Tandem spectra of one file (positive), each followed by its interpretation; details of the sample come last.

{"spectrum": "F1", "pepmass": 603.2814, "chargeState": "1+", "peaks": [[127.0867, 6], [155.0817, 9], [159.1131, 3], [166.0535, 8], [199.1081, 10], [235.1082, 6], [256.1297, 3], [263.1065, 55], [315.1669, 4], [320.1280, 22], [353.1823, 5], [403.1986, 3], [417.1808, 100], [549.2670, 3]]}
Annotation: C24H40N7O11+; most likely C24H39N7O11 as [M+H]+. No structure assigned. What was isolated is the M+1 isotope of that ion. Eluted at 128 s.

{"spectrum": "F2", "pepmass": 336.1558, "chargeState": "1+", "peaks": [[70.0652, 100, "C4H8N+"], [86.0601, 10, "C4H8NO+"], [120.0809, 6, "C8H10N+"], [127.0867, 52, "C6H11N2O+"], [136.0759, 3], [155.0816, 9, "C7H11N2O2+"], [189.0872, 12, "C7H13N2O4+"], [279.1343, 4]]}
Annotation: Tentatively Gly-Pro-Tyr, NCC(=O)N1CCCC1C(=O)NC(Cc1ccc(O)cc1)C(=O)O or a related isomer (C16H21N3O5, [M+H]+). Likely class: Polypeptides. Eluted at 117 s.
Structure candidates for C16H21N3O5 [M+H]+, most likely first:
- 0.67 Gly-Pro-Tyr, NCC(=O)N1CCCC1C(=O)NC(Cc1ccc(O)cc1)C(=O)O
- 0.33 other

{"spectrum": "F3", "pepmass": 570.2888, "chargeState": "1+", "peaks": [[115.0862, 5, "C5H11N2O+"], [127.0863, 42, "C6H11N2O+"], [129.1020, 15, "C6H13N2O+"], [132.0653, 10, "C5H10NO3+"], [155.0813, 23, "C7H11N2O2+"], [157.0972, 4, "C7H13N2O2+"], [187.1075, 8, "C8H15N2O3+"], [213.1234, 29, "C10H17N2O3+"], [229.1185, 100, "C10H17N2O4+"], [286.1404, 22], [295.1421, 6], [359.1389, 8], [367.1801, 6], [413.2254, 7, "C15H33N4O9+"]]}
Annotation: C24H40N7O9+; most likely C24H39N7O9 as [M+H]+. No structure assigned. A better scan would help confirm this. Eluted at 118 s.

{"spectrum": "F4", "pepmass": 501.2675, "chargeState": "1+", "peaks": [[86.0964, 90, "C5H12N+"], [132.0655, 100, "C5H10NO3+"], [143.1180, 26, "C7H15N2O+"], [145.0972, 14, "C6H13N2O2+"], [155.0815, 15, "C7H11N2O2+"], [169.1337, 18, "C9H17N2O+"], [171.1130, 14, "C8H15N2O2+"], [186.0875, 18, "C7H12N3O3+"], [197.1286, 16, "C10H17N2O2+"], [203.1029, 16, "C8H15N2O4+"], [229.1298, 39, "C9H17N4O3+"], [257.1247, 50, "C10H17N4O4+"], [342.2137, 48], [370.2088, 35, "C16H28N5O5+"]]}
Annotation: C21H37N6O8+; most likely C21H36N6O8 as [M+H]+. No structure assigned. Eluted at 129 s.

{"spectrum": "F5", "pepmass": 414.2363, "chargeState": "1+", "peaks": [[70.0651, 96, "C4H8N+"], [84.0807, 36, "C5H10N+"], [86.0600, 31, "C4H8NO+"], [127.0867, 33, "C6H11N2O+"], [129.1024, 45, "C6H13N2O+"], [130.0864, 18, "C6H12NO2+"], [143.0818, 27, "C6H11N2O2+"], [147.1131, 36, "C6H15N2O2+"], [155.0818, 12, "C7H11N2O2+"], [171.0769, 33, "C7H11N2O3+"], [226.1560, 39, "C11H20N3O2+"], [244.1666, 100, "C11H22N3O3+"], [301.1888, 38], [414.2373, 43, "C18H32N5O6+ (precursor)"]]}
Annotation: Tentatively NCCCCC(NC(=O)C1CCCN1C(=O)CNC(=O)C1CC(O)CN1)C(=O)O or a related isomer (C18H31N5O6, [M+H]+). Eluted at 115 s.
Structure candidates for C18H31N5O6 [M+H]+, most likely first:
- 0.64 NCCCCC(NC(=O)C1CCCN1C(=O)CNC(=O)C1CC(O)CN1)C(=O)O
- 0.36 other

{"spectrum": "F6", "pepmass": 495.2566, "chargeState": "1+", "peaks": [[70.0652, 45, "C4H8N+"], [116.0707, 10, "C5H10NO2+"], [127.0867, 35, "C6H11N2O+"], [155.0816, 20, "C7H11N2O2+"], [208.1085, 6, "C10H14N3O2+"], [212.1035, 3], [213.1238, 100, "C10H17N2O3+"], [226.1193, 5, "C10H16N3O3+"], [238.1192, 2], [255.1457, 3], [270.1456, 15, "C12H20N3O4+"], [283.1410, 6, "C12H19N4O4+"], [380.1940, 8, "C17H26N5O5+"], [495.2564, 9, "C22H35N6O7+ (precursor)"]]}
Annotation: Tentatively CC(NC(=O)C1CCCN1C(=O)CN)C(=O)NCC(=O)N1CCCC1C(=O)N1CCCC1C(=O)O or a related isomer (C22H34N6O7, [M+H]+). Likely class: Polypeptides. Eluted at 125 s.
Structure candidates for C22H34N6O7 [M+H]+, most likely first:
- 0.66 CC(NC(=O)C1CCCN1C(=O)CN)C(=O)NCC(=O)N1CCCC1C(=O)N1CCCC1C(=O)O
- 0.34 other

{"spectrum": "F7", "pepmass": 570.2892, "peaks": [[86.0603, 11, "C4H8NO+"], [127.0868, 100, "C6H11N2O+"], [145.0610, 12, "C5H9N2O3+"], [155.0817, 58, "C7H11N2O2+"], [171.0768, 13, "C7H11N2O3+"], [212.1399, 25, "C10H18N3O2+"], [236.1398, 13, "C12H18N3O2+"], [242.1144, 18], [260.1245, 65], [286.1406, 13], [299.1353, 18, "C12H19N4O5+"], [311.1718, 13, "C14H23N4O4+"], [317.1459, 51, "C12H21N4O6+"], [382.2087, 16]]}
Annotation: Tentative composition C24H40N7O9+. Eluted at 125 s.

{"spectrum": "F8", "pepmass": 279.1349, "peaks": [[70.0657, 56, "C4H8N+"], [86.0608, 8, "C4H8NO+"], [91.0550, 16, "C7H7+"], [114.0561, 6], [116.0716, 99, "C5H10NO2+"], [119.0503, 17], [120.0819, 30], [132.0669, 20], [136.0770, 100], [147.0457, 3]]}
Annotation: Composition C14H19N2O4+; not identified further. Likely class: Carboxylic acids and derivatives. A better scan would help confirm this. Eluted at 115 s.

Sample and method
Species: Burkholderia
Mass spectrometer: Orbitrap ID-X
Run details: medium: 2S4G; method: Orbitrap ID-X LC-MS/MS; extract: butanol
Data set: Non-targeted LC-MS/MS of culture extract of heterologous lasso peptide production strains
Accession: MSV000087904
